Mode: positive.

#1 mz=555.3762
+++ > 40 %	555.376 [precursor]
++ 10–40 %	73.029 [C3H5O2+] 89.060 133.086 148.060 [C5H10NO4+] 180.102 [C10H14NO2+] 457.327 [C27H46NaO4+ (C4H6N2O lost)] 475.339 [C27H48NaO5+ (C4H4N2 lost)] 484.306
+ ≤ 10 %	80.054 81.070 [C6H9+] 86.097 [C5H12N+] 87.044 [C4H7O2+] 93.070 [C7H9+] 95.085 [C7H11+] 105.070 [C8H9+] 107.085 [C8H11+] 109.101 [C8H13+] 130.050 [C5H8NO3+] 152.037 166.086 [C9H12NO2+] 177.112 265.118 [C13H17N2O4+] 303.169 [C15H24N2NaO3+] 319.242 337.252 [C24H33O+] 447.346 476.345
Interpretation: Tentative composition C31H52N2NaO5+. This ion alone may not settle the call. Estimated probability 0.81. RT 4.4 min.

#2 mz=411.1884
+++ > 40 %	325.152 [C17H22N2NaO3+ (C4H6O2 lost)]
++ 10–40 %	279.146 [C16H20N2NaO+] 323.136 [C17H20N2NaO3+ (C4H8O2 lost)] 393.178 [C21H26N2NaO4+ (H2O lost)] 411.189 [precursor]
+ ≤ 10 %	59.050 [C3H7O+] 265.130 280.153 [C15H22NO4+] 324.142 326.155 331.177 351.214
Interpretation: Tentative composition C21H28N2NaO5+. This ion alone may not settle the call. Estimated probability 0.78. RT 4.4 min.

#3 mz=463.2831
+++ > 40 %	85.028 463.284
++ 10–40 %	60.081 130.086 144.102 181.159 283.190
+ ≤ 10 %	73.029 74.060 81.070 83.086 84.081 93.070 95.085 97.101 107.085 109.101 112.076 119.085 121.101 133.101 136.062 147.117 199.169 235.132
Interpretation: Formula candidates: C22H43N2O6S+ 0.15. Small ions: 144.102 C7H14NO2+, 130.086 C6H12NO2+, 121.101 C9H13+, 95.085 C7H11+, 85.028 C4H5O2+, 81.070 C6H9+, 74.060 C3H8NO+, 60.081 C3H10N+. RT 4.5 min.

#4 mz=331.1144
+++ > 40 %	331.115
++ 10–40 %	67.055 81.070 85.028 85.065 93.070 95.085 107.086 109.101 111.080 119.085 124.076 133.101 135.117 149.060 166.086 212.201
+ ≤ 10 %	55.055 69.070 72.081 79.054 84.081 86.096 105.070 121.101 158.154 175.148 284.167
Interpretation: Small ions: 135.117 C10H15+, 133.101 C10H13+, 124.076 C7H10NO+, 121.101 C9H13+, 119.085 C9H11+, 111.080 C7H11O+, 109.101 C8H13+, 107.086 C8H11+, 105.070 C8H9+, 95.085 C7H11+, 93.070 C7H9+, 86.096 C5H12N+, 85.065 C5H9O+, 85.028 C4H5O2+, 84.081 C5H10N+, 81.070 C6H9+, 79.054 C6H7+, 72.081 C4H10N+, 69.070 C5H9+, 67.055 C5H7+, 55.055 C4H7+. RT 4.5 min.

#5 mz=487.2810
+++ > 40 %	85.028 [C4H5O2+] 487.284 [precursor]
++ 10–40 %	60.081 109.101 [C8H13+] 121.101 [C9H13+] 130.086 143.107 [C8H15O2+] 144.101 379.299 [C27H39O+] 397.310 [C27H41O2+ (H3KO3 lost)] 415.324
+ ≤ 10 %	67.054 [C5H7+] 79.054 [C6H7+] 81.070 [C6H9+] 84.081 89.060 93.070 [C7H9+] 95.085 [C7H11+] 107.085 [C8H11+] 127.112 [C8H15O+] 135.117 [C10H15+] 145.101 [C11H13+] 163.148 [C12H19+] 205.158 [C14H21O+] 307.189 [C18H27O4+] 380.302 398.313 416.328
Interpretation: Tentative composition C27H44KO5+. This ion alone may not settle the call. Estimated probability 0.63. RT 4.5 min.

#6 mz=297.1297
+++ > 40 %	95.085 [C7H11+] 297.130 [precursor]
++ 10–40 %	237.109 [C11H18NaO4+ (C2H4O2 lost)]
+ ≤ 10 %	67.054 [C5H7+] 85.028 [C4H5O2+] 93.070 109.076 155.107 [C9H15O2+] 210.204 215.128 [C11H19O4+ (C2H3NaO2 lost)] 279.243
Interpretation: Likely formula C13H22O6 ([M+Na]+, ion C13H22NaO6+). Estimated probability 0.85. RT 4.5 min.
Possible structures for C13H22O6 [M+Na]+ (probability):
(3,5-diacetyloxy-2,4-dimethylpentyl) acetate, CC(=O)OCC(C)C(OC(C)=O)C(C)COC(C)=O: 0.05
2,2-bis(acetyloxymethyl)pentyl acetate, CCCC(COC(C)=O)(COC(C)=O)COC(C)=O: 0.05
4,7-diacetyloxyheptyl acetate, CC(=O)OCCCC(CCCOC(C)=O)OC(C)=O: 0.04
other: 0.86

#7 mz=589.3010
+++ > 40 %	346.191 [C22H24N3O+] 348.207 [C22H26N3O+] 464.217 [C26H30N3O5+] 465.224 [C26H31N3O5+•]
++ 10–40 %	89.060 299.138 [C17H19N2O3+] 333.183 [C21H23N3O+•] 392.196 [C23H26N3O3+] 405.204 406.212 [C24H28N3O3+] 421.235 466.231 589.301 [precursor]
+ ≤ 10 %	73.029 [C3H5O2+] 87.044 [C4H7O2+] 133.086 211.123 217.032 297.123 301.154 [C17H21N2O3+] 347.194 349.211 447.215 463.205
Interpretation: Likely formula C33H40N4O6 ([M+H]+, ion C33H41N4O6+). Estimated probability 0.75. RT 4.5 min.
Possible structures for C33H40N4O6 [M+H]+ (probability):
CC=C1C(=CC2=NC(=Cc3[nH]c(CC4NC(=O)C(CC)=C4C)c(C)c3CCC(=O)O)C(CCC(=O)O)=C2C)NC(=O)C1C (in silico): 0.10
other: 0.90

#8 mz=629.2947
+++ > 40 %	313.151
++ 10–40 %	162.112 [C7H16NO3+] 202.083 [C10H13NNaO2+] 295.141 381.142 629.294 [precursor]
+ ≤ 10 %	89.060 147.065 [C6H11O4+] 171.065 [C8H11O4+] 188.068 [C9H11NNaO2+] 314.154 325.152 327.131 339.131 [C17H20N2NaO4+] 382.149
Interpretation: Likely formula C33H42N4O7 ([M+Na]+, ion C33H42N4NaO7+). Estimated probability 0.82. RT 4.5 min.

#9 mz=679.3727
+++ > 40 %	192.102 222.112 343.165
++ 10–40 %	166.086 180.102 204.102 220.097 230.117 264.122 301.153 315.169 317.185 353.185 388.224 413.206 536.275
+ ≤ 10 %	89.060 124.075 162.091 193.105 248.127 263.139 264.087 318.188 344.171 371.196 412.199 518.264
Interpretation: Small ions: 124.075 C7H10NO+, 89.060 C4H9O2+. RT 4.5 min.

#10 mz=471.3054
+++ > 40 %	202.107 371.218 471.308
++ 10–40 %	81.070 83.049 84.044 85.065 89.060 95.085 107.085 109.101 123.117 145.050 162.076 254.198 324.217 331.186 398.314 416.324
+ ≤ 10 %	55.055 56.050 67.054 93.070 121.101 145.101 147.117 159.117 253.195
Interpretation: Formula candidates: C24H43N2O7+ 0.55. If C24H43N2O7+: fragments: 371.218 C18H31N2O6+, 331.186 C15H27N2O6+, 324.217 C18H30NO4+, 253.195 C19H25+, 202.107 C9H16NO4+, 162.076 C6H12NO4+, 159.117 C12H15+, 147.117 C11H15+, 145.101 C11H13+, 145.050 C6H9O4+, 123.117 C9H15+, 121.101 C9H13+, 109.101 C8H13+, 107.085 C8H11+, 95.085 C7H11+, 93.070 C7H9+, 85.065 C5H9O+, 84.044 C4H6NO+, 83.049 C5H7O+, 81.070 C6H9+, 67.054 C5H7+, 56.050 C3H6N+, 55.055 C4H7+. RT 4.5 min.

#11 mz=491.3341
+++ > 40 %	371.258 [C24H35O3+] 491.334 [precursor]
++ 10–40 %	235.169 [C15H23O2+]
+ ≤ 10 %	81.070 [C6H9+] 84.081 85.029 [C4H5O2+] 86.060 86.096 89.060 93.070 [C7H9+] 95.086 [C7H11+] 105.070 [C8H9+] 107.085 [C8H11+] 109.101 [C8H13+] 111.080 [C7H11O+] 119.085 [C9H11+] 121.101 [C9H13+] 133.101 [C10H13+] 135.117 [C10H15+] 147.117 [C11H15+] 159.117 [C12H15+] 161.132 [C12H17+] 175.112 [C12H15O+] 199.149 [C15H19+] 217.159 [C15H21O+] 235.133 [C14H19O3+] 236.175 301.153
Interpretation: Likely formula C27H48O6 ([M+Na]+, ion C27H48NaO6+). Likely class: Steroids and steroid derivatives. This ion alone may not settle the call. Estimated probability 0.88. RT 4.5 min.

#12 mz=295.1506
+++ > 40 %	235.130 [C12H20NaO3+ (C2H4O2 lost)] 295.151 [precursor]
++ 10–40 %	71.049 [C4H7O+] 95.085 [C7H11+] 135.117 [C10H15+] 153.127 [C10H17O+] 209.201
+ ≤ 10 %	81.070 [C6H9+] 83.086 [C6H11+] 86.096 87.044 93.070 [C7H9+] 107.085 [C8H11+] 109.101 [C8H13+] 175.109 [C10H16NaO+] 213.148 [C12H21O3+ (C2H3NaO2 lost)] 227.138 236.142 245.148 254.153 263.158
Interpretation: Likely formula C14H24O5 ([M+Na]+, ion C14H24NaO5+). This scan alone may not settle the call. Estimated probability 0.79. RT 4.5 min.

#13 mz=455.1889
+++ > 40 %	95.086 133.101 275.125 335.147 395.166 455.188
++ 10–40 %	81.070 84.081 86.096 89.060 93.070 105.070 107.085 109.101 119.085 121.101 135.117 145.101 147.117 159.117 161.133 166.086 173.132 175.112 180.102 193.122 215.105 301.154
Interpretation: Neutral losses: C6H12O6 to 275.125. Small ions: 173.132 C13H17+, 161.133 C12H17+, 159.117 C12H15+, 147.117 C11H15+, 145.101 C11H13+, 135.117 C10H15+, 133.101 C10H13+, 121.101 C9H13+, 119.085 C9H11+, 109.101 C8H13+, 107.085 C8H11+, 105.070 C8H9+, 95.086 C7H11+, 93.070 C7H9+, 89.060 C4H9O2+, 86.096 C5H12N+, 84.081 C5H10N+, 81.070 C6H9+. RT 4.5 min.

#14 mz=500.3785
+++ > 40 %	59.050 [C3H7O+] 117.091 [C6H13O2+]
++ 10–40 %	175.133 [C9H19O3+]
+ ≤ 10 %	57.034 [C3H5O+] 115.075 [C6H11O2+] 233.174 [C12H25O4+]
Interpretation: [M+NH4]+ of C24H50O9, probably PPG (8), CC(O)COC(C)COC(C)COC(C)COC(C)COC(C)COC(C)COC(C)CO. Likely class: Organooxygen compounds. Estimated probability 0.72. RT 4.5 min.
Possible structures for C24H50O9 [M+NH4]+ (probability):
PPG (8), CC(O)COC(C)COC(C)COC(C)COC(C)COC(C)COC(C)COC(C)CO: 0.72
CC(O)COC(C)COC(C)COC(C)COCC(C)OCC(C)OCC(C)OCC(C)O: 0.06
other: 0.22

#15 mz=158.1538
+++ > 40 %	102.091 [C5H12NO+ (C4H8 lost)] 158.154 [precursor]
++ 10–40 %	57.070 [C4H9+] 97.008 106.992 125.002
+ ≤ 10 %	71.086 78.997 86.096 [C5H12N+ (C4H8O lost)] 98.096 112.112 116.107
Interpretation: Likely formula C9H19NO ([M+H]+, ion C9H20NO+). Estimated probability 0.83. RT 4.6 min.

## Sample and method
Organism or sample type: Homo sapiens
Mass spectrometer: Q Exactive
Study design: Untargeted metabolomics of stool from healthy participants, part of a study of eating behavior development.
Extract: ethanol-water (9:1)
Method: C18 RP-UHPLC, Q Exactive, positive mode
Material: stool
Clinical group: healthy
Data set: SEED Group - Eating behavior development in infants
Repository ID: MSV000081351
